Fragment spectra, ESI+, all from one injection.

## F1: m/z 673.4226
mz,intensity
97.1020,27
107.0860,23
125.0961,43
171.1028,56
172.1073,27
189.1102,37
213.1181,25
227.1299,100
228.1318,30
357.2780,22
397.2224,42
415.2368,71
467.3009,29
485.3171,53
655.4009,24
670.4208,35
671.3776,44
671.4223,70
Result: A weak lead: PC 25:1;O, C33H64NO9P, [M+Na]+. What was isolated is the M+1 isotope of that ion. Eluted at 8.0 min.

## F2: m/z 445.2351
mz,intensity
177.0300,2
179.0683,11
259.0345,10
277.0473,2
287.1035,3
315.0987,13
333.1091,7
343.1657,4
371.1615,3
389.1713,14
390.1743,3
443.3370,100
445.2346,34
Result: Ion formula probably C20H39NaO7P+. Much of the strong signal is not assigned to this ion. Eluted at 8.1 min.

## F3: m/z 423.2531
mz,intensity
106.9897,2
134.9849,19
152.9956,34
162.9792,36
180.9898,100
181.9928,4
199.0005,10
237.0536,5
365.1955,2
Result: Tentatively dibutyl 2-dibutoxyphosphorylbutanedioate, CCCCOC(=O)CC(C(=O)OCCCC)P(=O)(OCCCC)OCCCC (C20H39O7P, [M+H]+). A better scan would help confirm this. Eluted at 8.1 min.
Possible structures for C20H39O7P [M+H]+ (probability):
- dibutyl 2-dibutoxyphosphorylbutanedioate, CCCCOC(=O)CC(C(=O)OCCCC)P(=O)(OCCCC)OCCCC, p=58%
- not listed, p=42%
Peak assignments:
- 237.0536 C8H14O6P+
- 199.0005 C4H8O7P+
- 180.9898 C4H6O6P+
- 162.9792 C4H4O5P+
- 152.9956 C3H6O5P+
- 134.9849 C3H4O4P+

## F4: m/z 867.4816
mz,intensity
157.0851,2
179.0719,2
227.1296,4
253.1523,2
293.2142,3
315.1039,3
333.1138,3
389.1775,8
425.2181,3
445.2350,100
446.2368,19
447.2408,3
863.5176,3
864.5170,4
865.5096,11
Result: Ion formula probably C40H78NaO14P2+. Eluted at 8.1 min.

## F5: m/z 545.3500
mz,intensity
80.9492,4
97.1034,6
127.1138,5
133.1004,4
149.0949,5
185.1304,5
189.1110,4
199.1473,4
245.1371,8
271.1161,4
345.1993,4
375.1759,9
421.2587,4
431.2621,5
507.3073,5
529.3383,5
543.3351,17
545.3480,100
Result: Ion formula probably C30H50NaO7+. A better scan would help confirm this. Eluted at 8.3 min.

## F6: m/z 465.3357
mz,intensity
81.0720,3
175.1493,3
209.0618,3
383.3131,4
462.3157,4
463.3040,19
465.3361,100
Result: The ion is C29H46NaO3+. Another ion of the same compound would help confirm this. Eluted at 8.5 min.

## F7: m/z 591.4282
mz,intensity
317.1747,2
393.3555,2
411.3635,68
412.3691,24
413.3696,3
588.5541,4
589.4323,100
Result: Ion formula probably C35H59O7+. Eluted at 8.5 min.

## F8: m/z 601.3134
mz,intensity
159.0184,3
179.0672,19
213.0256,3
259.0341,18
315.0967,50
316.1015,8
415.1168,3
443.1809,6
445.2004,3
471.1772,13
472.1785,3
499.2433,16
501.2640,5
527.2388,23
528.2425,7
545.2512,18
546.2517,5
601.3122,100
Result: C28H51NaO10P+; most likely C28H51O10P as [M+Na]+. No structure assigned. Eluted at 8.8 min.
Peak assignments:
- 601.3122 precursor
- 545.2512 C24H43NaO10P+
- 527.2388 C24H41NaO9P+
- 471.1772 C20H33NaO9P+
- 443.1809 C19H33NaO8P+
- 415.1168 C16H25NaO9P+
- 259.0341 C8H13NaO6P+
- 179.0672 C8H12NaO3+
- 159.0184 C4H9NaO3P+

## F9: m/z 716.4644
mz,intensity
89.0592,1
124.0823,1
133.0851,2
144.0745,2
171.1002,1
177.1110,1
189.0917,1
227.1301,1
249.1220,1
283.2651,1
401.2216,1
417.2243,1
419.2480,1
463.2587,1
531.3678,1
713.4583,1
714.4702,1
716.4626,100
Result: Ion formula probably C34H70NO12S+. Eluted at 8.8 min.
Peak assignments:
- 716.4626 precursor
- 401.2216 C17H37O8S+
- 283.2651 C18H35O2+
- 227.1301 C12H19O4+
- 189.0917 C12H13O2+
- 177.1110 C8H17O4+
- 133.0851 C6H13O3+
- 89.0592 C4H9O2+

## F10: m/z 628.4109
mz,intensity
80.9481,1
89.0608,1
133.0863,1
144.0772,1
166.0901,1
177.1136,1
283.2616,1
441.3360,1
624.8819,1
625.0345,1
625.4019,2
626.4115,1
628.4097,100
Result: Ion formula probably C30H62NO10S+. A better scan would help confirm this. Eluted at 8.9 min.

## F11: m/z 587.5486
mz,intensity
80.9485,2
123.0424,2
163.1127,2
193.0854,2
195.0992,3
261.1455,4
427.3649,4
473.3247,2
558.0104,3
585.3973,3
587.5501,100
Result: The ion is C36H72N2NaO2+. Another ion of the same compound would help confirm this. Eluted at 9.2 min.

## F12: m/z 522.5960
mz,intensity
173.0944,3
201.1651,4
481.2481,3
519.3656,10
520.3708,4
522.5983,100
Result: The ion is C36H76N+. A better scan would help confirm this. Eluted at 9.3 min.

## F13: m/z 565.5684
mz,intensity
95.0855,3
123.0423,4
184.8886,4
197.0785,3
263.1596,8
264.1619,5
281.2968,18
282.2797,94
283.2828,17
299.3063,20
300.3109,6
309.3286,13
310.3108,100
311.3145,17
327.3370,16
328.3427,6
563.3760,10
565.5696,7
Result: [M+H]+ of C36H72N2O2; probably N-[2-(hexadecanoylamino)ethyl]octadecanamide, CCCCCCCCCCCCCCCCCC(=O)NCCNC(=O)CCCCCCCCCCCCCCC or a near isomer. Eluted at 9.5 min.
Possible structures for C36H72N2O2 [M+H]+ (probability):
- N-[2-(hexadecanoylamino)ethyl]octadecanamide, CCCCCCCCCCCCCCCCCC(=O)NCCNC(=O)CCCCCCCCCCCCCCC, p=72%
- not listed, p=28%
Peak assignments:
- 565.5696 precursor
- 327.3370 C20H43N2O+
- 310.3108 C20H40NO+
- 309.3286 C20H41N2+
- 299.3063 C18H39N2O+
- 282.2797 C18H36NO+
- 281.2968 C18H37N2+

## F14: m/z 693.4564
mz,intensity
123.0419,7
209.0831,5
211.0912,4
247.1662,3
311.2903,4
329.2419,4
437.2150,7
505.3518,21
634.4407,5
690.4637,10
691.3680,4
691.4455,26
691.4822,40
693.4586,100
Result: The ion is C37H66NaO10+. A better scan would help confirm this. Eluted at 9.6 min.

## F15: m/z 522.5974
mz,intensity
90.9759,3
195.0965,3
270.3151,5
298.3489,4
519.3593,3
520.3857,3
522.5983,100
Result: Ion formula probably C36H76N+. Eluted at 9.6 min.

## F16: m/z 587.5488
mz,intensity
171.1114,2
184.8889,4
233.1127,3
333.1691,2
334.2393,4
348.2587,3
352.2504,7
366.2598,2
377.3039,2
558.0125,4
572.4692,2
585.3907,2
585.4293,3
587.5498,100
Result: The ion is C36H72N2NaO2+. Another ion of the same compound would help confirm this. Eluted at 9.8 min.

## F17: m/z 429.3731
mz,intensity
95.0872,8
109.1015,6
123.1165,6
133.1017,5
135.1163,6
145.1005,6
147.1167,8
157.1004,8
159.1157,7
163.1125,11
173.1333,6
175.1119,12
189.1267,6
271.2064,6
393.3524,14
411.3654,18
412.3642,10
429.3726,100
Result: [M+H]+ of C29H48O2; a weak lead is CCC(CCC(C)C1CCC2C3C(=O)C=C4CC(O)CCC4(C)C3CCC12C)C(C)C or something close to it. Class: Steroids and steroid derivatives. Eluted at 10.0 min.
Possible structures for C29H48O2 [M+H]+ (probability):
- CCC(CCC(C)C1CCC2C3C(=O)C=C4CC(O)CCC4(C)C3CCC12C)C(C)C, p=35%
- CCC(CCC(C)C1CCC2C3C(C=O)=C4CC(O)CCC4(C)C3CCC12C)C(C)C, p=7%
- Stigmastane-3,6-dione, CCC(CCC(C)C1CCC2C3CC(=O)C4CC(=O)CCC4(C)C3CCC12C)C(C)C, p=5%
- not listed, p=53%
Peak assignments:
- 429.3726 precursor
- 411.3654 C29H47O+
- 393.3524 C29H45+
- 271.2064 C19H27O+
- 189.1267 C13H17O+
- 175.1119 C12H15O+
- 173.1333 C13H17+
- 163.1125 C11H15O+
- 159.1157 C12H15+
- 157.1004 C12H13+
- 147.1167 C11H15+
- 145.1005 C11H13+
- 135.1163 C10H15+
- 133.1017 C10H13+
- 123.1165 C9H15+
- 109.1015 C8H13+
- 95.0872 C7H11+

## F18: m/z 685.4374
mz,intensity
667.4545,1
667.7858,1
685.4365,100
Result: The ion is C42H63NaO4P+. Another ion of the same compound would help confirm this. Eluted at 11.9 min.

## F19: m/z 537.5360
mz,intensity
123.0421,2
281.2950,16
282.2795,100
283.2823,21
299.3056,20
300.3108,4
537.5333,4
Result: [M+H]+ of C34H68N2O2; a weak lead is N-[2-(hexadecanoylamino)ethyl]hexadecanamide, CCCCCCCCCCCCCCCC(=O)NCCNC(=O)CCCCCCCCCCCCCCC or something close to it. Eluted at 12.0 min.
Possible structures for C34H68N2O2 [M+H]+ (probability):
- N-[2-(hexadecanoylamino)ethyl]hexadecanamide, CCCCCCCCCCCCCCCC(=O)NCCNC(=O)CCCCCCCCCCCCCCC, p=68%
- not listed, p=32%
Peak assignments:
- 537.5333 precursor
- 299.3056 C18H39N2O+
- 282.2795 C18H36NO+
- 281.2950 C18H37N2+

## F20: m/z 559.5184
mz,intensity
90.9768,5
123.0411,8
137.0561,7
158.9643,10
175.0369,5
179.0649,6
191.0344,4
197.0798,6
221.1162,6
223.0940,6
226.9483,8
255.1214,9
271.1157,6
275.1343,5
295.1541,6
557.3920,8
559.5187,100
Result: Likely inorganic or metal-containing ion. A better scan would help confirm this. Eluted at 12.6 min.

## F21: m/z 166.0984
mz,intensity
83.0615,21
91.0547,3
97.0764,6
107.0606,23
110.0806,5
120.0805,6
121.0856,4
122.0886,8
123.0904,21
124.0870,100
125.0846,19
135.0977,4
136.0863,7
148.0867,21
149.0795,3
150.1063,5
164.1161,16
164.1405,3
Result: C8H12N3O+; most likely C8H11N3O as [M+H]+. No structure assigned. Eluted at 13.2 min.
Peak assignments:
- 148.0867 C8H10N3+
- 136.0863 C7H10N3+
- 124.0870 C6H10N3+
- 107.0606 C6H7N2+
- 97.0764 C5H9N2+
- 83.0615 C4H7N2+

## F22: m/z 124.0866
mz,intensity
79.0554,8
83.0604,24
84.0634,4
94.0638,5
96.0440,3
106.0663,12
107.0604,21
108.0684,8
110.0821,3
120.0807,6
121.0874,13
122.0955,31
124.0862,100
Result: The ion is C6H10N3+. Eluted at 13.2 min.

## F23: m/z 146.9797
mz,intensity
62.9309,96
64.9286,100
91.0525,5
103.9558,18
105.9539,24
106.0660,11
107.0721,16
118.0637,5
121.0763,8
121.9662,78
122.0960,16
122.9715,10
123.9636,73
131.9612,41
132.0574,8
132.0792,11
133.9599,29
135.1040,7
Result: Likely inorganic or metal-containing ion. Eluted at 13.2 min.

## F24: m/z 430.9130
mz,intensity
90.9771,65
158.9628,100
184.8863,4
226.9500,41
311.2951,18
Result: Likely inorganic or metal-containing ion. Eluted at 13.2 min.

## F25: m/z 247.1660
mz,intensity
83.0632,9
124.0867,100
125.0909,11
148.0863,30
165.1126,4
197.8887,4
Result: Ion formula probably C12H19N6+. Eluted at 13.2 min.
Peak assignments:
- 165.1126 C8H13N4+
- 148.0863 C8H10N3+
- 124.0867 C6H10N3+

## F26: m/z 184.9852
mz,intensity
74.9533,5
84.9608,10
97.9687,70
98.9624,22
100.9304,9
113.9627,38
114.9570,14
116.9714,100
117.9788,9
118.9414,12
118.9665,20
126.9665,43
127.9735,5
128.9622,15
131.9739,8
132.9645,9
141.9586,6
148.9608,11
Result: Likely inorganic or metal-containing ion. Eluted at 13.3 min.

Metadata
Source: Homo sapiens
Mass spectrometer: maXis
Preparation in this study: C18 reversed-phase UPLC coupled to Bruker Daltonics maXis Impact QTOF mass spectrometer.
Study design: Human fecal samples analysed by untargeted LC-MS metabolomics.
Method: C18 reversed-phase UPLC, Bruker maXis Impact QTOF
Material: feces
Project: ONR - Human- QTOF
